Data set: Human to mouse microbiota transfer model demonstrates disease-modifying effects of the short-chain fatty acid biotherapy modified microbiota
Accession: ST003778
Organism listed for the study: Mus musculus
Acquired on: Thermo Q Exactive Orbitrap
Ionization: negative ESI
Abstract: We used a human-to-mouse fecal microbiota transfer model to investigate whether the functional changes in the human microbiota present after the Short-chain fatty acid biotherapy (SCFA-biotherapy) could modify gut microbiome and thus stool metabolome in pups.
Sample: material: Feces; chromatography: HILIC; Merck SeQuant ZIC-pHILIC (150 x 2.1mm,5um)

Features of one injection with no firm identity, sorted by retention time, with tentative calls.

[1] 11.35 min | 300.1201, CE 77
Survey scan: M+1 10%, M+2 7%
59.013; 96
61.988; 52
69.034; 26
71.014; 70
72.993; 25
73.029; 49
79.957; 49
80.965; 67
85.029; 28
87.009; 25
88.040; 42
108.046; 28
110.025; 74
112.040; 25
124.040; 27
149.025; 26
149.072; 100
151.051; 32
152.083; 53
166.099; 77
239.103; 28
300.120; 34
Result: Ion formula probably C12H18N3O6-. (p = 0.73).
Annotated peaks: 59.013 C2H3O2- | 69.034 C4H5O- | 71.014 C3H3O2- | 72.993 C2HO3- | 73.029 C3H5O2- | 85.029 C4H5O2- | 87.009 C3H3O3- | 88.040 C3H6NO2- | 108.046 C6H6NO- | 110.025 C5H4NO2- | 112.040 C5H6NO2- | 124.040 C6H6NO2- | 149.025 C8H5O3- | 149.072 C8H9N2O- | 151.051 C7H7N2O2- | 152.083 C7H10N3O- | 166.099 C8H12N3O- | 239.103 C11H15N2O4- loss of CH3NO2 | 300.120 precursor

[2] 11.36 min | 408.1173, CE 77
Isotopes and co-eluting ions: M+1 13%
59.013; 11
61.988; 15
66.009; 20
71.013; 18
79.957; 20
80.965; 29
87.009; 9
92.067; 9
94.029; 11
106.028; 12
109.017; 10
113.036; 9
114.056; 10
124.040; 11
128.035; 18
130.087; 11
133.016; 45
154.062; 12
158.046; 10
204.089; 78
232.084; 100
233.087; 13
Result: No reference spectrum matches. Formula: undetermined. By mass alone: 158.046 C6H8NO4-, 154.062 C6H8N3O2-, 130.087 C6H12NO2-, 128.035 C5H6NO3-, 124.040 C6H6NO2-, 114.056 C5H8NO2-, 113.036 C4H5N2O2-, 94.029 C5H4NO-, 87.009 C3H3O3-, 71.013 C3H3O2-, 59.013 C2H3O2-.

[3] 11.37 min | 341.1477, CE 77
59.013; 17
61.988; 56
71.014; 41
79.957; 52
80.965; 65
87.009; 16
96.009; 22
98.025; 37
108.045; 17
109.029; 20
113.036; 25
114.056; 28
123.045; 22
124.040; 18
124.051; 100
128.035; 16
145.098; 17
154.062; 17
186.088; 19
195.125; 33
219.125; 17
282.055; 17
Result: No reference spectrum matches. Formula: undetermined. By mass alone: 154.062 C6H8N3O2-, 145.098 C6H13N2O2-, 128.035 C5H6NO3-, 124.051 C5H6N3O-, 124.040 C6H6NO2-, 114.056 C5H8NO2-, 113.036 C4H5N2O2-, 109.029 C6H5O2-, 108.045 C6H6NO-, 98.025 C4H4NO2-, 96.009 C4H2NO2-, 87.009 C3H3O3-, 71.014 C3H3O2-, 59.013 C2H3O2-. The spectrum may be mixed.

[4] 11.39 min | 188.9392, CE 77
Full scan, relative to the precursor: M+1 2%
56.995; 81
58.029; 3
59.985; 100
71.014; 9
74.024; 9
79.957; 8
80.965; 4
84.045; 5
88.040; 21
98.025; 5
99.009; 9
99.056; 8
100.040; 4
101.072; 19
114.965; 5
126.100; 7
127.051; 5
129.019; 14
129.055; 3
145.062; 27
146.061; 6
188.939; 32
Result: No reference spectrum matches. Formula: undetermined.

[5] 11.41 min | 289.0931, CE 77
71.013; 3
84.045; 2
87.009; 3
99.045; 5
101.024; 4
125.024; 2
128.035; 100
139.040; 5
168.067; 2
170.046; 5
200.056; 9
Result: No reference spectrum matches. Formula: undetermined. By mass alone: 170.046 C7H8NO4-, 139.040 C7H7O3-, 128.035 C5H6NO3-, 99.045 C5H7O2-.

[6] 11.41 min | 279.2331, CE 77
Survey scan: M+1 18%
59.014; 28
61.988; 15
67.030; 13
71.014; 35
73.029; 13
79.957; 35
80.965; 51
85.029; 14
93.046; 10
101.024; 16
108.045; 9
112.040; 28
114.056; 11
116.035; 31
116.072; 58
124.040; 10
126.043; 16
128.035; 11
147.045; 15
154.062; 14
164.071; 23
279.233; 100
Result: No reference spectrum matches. Formula: undetermined. By mass alone: 85.029 C4H5O2-, 73.029 C3H5O2-, 71.014 C3H3O2-, 67.030 C3H3N2-, 59.014 C2H3O2-.

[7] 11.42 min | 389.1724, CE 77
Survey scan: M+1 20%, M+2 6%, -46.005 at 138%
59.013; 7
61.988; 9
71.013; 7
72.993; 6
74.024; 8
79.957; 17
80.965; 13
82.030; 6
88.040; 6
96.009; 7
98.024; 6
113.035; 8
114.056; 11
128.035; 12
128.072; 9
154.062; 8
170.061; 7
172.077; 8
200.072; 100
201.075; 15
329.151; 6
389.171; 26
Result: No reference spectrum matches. Formula: undetermined. By mass alone: 128.072 C6H10NO2-, 128.035 C5H6NO3-, 114.056 C5H8NO2-, 113.035 C4H5N2O2-, 98.024 C4H4NO2-, 96.009 C4H2NO2-, 88.040 C3H6NO2-, 82.030 C4H4NO-, 74.024 C2H4NO2-, 72.993 C2HO3-, 71.013 C3H3O2-, 59.013 C2H3O2-.

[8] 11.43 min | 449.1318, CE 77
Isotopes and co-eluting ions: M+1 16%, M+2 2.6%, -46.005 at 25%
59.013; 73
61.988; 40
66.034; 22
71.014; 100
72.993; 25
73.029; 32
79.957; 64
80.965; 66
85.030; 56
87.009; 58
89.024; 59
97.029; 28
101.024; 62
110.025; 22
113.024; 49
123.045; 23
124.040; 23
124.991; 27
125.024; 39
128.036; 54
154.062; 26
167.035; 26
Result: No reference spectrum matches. Candidate ion formulas, none certain: C20H25N4O4S2-, score 0.52. Assuming C20H25N4O4S2-: main product ions: 167.035 C8H7O4-, 154.062 C6H8N3O2-, 128.036 C5H6NO3-, 125.024 C6H5O3-, 124.991 C2H5O4S-, 124.040 C6H6NO2-, 123.045 C7H7O2-, 113.024 C5H5O3-, 110.025 C5H4NO2-, 101.024 C4H5O3-, 97.029 C5H5O2-, 89.024 C3H5O3-, 87.009 C3H3O3-, 85.030 C4H5O2-, 80.965 HO3S-, 73.029 C3H5O2-, 72.993 C2HO3-, 71.014 C3H3O2-, 66.034 C4H4N-, 59.013 C2H3O2-.

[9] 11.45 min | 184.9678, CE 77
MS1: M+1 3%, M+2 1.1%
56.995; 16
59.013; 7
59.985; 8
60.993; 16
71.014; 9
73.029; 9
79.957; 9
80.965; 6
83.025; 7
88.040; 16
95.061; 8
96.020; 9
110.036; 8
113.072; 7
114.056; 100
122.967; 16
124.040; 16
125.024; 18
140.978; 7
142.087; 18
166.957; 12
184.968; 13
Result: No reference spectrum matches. Formula: undetermined. Mass differences fit H2O to 166.957.

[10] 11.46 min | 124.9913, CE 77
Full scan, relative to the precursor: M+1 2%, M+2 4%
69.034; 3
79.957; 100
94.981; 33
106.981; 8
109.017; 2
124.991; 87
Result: Likely Isethionic acid, O=S(=O)(O)CCO (C2H6O4S, [M-H]-). Class: Organic sulfonic acids and derivatives. (p = 0.88).
Structure candidates for C2H6O4S [M-H]-, most likely first: Isethionic acid, O=S(=O)(O)CCO 0.88 | other 0.12
Annotated peaks: 94.981 CH3O3S- loss of CH2O | 106.981 C2H3O3S- loss of H2O | 124.991 precursor

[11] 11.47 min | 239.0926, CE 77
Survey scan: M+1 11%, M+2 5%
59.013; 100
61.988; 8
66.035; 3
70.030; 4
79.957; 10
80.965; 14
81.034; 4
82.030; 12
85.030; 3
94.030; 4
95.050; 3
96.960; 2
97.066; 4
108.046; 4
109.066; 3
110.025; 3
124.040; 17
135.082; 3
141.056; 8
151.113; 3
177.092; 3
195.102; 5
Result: Ion formula probably C12H15O5-. (p = 0.77).
Annotated peaks: 59.013 C2H3O2- | 97.066 C6H9O- | 141.056 C7H9O3- loss of C5H6O2 | 195.102 C11H15O3- loss of CO2

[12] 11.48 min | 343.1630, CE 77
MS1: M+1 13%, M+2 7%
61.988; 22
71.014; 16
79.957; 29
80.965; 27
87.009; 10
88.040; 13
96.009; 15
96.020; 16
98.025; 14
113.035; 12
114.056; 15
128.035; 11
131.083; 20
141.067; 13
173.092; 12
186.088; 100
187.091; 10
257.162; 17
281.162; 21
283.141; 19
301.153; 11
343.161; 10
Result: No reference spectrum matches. Formula: undetermined. Mass differences fit C2H2O to 301.153, C2H4O2 to 283.141, C3H2O3 to 257.162. By mass alone: 173.092 C7H13N2O3-, 141.067 C6H9N2O2-, 131.083 C5H11N2O2-, 128.035 C5H6NO3-, 114.056 C5H8NO2-, 113.035 C4H5N2O2-, 98.025 C4H4NO2-, 96.020 C3H2N3O-, 96.009 C4H2NO2-, 88.040 C3H6NO2-, 87.009 C3H3O3-, 71.014 C3H3O2-.

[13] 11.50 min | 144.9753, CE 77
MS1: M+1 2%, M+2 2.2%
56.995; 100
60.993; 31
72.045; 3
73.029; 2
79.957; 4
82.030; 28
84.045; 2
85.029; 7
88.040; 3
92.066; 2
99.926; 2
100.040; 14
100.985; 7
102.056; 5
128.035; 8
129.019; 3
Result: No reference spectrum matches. Formula: undetermined.

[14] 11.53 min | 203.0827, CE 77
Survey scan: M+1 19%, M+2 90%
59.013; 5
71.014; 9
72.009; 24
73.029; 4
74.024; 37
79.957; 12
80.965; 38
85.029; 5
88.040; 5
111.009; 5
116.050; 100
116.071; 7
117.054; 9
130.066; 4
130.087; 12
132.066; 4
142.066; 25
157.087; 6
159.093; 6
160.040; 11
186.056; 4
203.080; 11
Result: Tentatively Tryptophan, NC(Cc1c[nH]c2ccccc12)C(=O)O or a related isomer (C11H12N2O2, [M-H]-). (p = 0.69).
Structure candidates for C11H12N2O2 [M-H]-, most likely first: Tryptophan, NC(Cc1c[nH]c2ccccc12)C(=O)O 0.29 | other 0.71
Annotated peaks: 59.013 C2H3O2- | 71.014 C3H3O2- | 72.009 C2H2NO2- | 74.024 C2H4NO2- | 85.029 C4H5O2- | 88.040 C3H6NO2- | 116.050 C8H6N- loss of C3H5NO2 | 142.066 C10H8N- loss of CH3NO2 | 159.093 C10H11N2- loss of CO2 | 160.040 C9H6NO2- loss of C2H5N | 203.080 precursor

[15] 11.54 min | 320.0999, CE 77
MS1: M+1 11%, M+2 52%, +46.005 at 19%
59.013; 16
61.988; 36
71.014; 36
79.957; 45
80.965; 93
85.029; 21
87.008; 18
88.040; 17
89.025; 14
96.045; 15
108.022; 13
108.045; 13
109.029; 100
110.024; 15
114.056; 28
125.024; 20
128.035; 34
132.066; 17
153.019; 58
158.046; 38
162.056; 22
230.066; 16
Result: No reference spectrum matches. Candidate ion formulas, none certain: C13H22NO4S2-, score 0.76. Assuming C13H22NO4S2-: main product ions: 162.056 C9H8NO2-, 158.046 C6H8NO4-, 153.019 C7H5O4-, 132.066 C5H10NO3-, 128.035 C5H6NO3-, 125.024 C6H5O3-, 114.056 C5H8NO2-, 110.024 C5H4NO2-, 109.029 C6H5O2-, 108.045 C6H6NO-, 96.045 C5H6NO-, 89.025 C3H5O3-, 88.040 C3H6NO2-, 87.008 C3H3O3-, 85.029 C4H5O2-, 80.965 HO3S-, 71.014 C3H3O2-, 59.013 C2H3O2-.

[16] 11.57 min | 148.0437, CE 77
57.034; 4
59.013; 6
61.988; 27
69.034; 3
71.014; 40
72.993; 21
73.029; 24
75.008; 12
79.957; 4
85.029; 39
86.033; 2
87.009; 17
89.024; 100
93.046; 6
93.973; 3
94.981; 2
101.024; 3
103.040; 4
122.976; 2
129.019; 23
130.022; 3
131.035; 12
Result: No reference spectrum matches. Formula: undetermined. By mass alone: 85.029 C4H5O2-, 73.029 C3H5O2-, 71.014 C3H3O2-, 59.013 C2H3O2-.

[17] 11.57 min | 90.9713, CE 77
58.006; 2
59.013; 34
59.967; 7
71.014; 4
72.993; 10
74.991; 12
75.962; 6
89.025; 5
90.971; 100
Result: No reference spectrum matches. Formula: undetermined.

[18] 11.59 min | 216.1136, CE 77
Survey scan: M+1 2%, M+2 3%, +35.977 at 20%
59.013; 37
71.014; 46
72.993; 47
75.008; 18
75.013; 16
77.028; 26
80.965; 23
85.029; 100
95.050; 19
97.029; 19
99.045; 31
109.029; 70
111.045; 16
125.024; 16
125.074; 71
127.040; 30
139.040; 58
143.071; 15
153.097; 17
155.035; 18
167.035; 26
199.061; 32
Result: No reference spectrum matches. Formula: undetermined. By mass alone: 95.050 C6H7O-.

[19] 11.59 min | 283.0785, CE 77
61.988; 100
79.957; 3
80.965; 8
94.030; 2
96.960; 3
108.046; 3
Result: Likely inorganic or metal-containing ion. (p = 0.80)

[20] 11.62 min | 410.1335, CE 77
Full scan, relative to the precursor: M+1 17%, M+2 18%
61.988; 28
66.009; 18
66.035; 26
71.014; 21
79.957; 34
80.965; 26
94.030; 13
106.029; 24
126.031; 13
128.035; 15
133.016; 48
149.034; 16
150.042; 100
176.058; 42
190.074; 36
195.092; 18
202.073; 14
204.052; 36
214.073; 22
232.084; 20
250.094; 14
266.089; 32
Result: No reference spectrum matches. Formula: undetermined. By mass alone: 128.035 C5H6NO3-, 94.030 C5H4NO-, 71.014 C3H3O2-, 66.035 C4H4N-.

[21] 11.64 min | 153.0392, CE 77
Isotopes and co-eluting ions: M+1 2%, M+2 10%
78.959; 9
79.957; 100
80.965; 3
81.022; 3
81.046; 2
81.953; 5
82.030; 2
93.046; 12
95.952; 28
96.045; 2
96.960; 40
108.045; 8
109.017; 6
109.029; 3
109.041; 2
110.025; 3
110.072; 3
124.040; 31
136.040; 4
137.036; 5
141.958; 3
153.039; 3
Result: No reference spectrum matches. Formula: undetermined.

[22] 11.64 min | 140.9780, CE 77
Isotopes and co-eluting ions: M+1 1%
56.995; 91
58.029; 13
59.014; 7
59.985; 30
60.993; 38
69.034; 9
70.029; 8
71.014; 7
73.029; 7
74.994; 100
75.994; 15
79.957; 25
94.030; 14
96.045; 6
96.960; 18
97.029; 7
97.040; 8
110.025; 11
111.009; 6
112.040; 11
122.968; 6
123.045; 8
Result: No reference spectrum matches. Formula: undetermined.
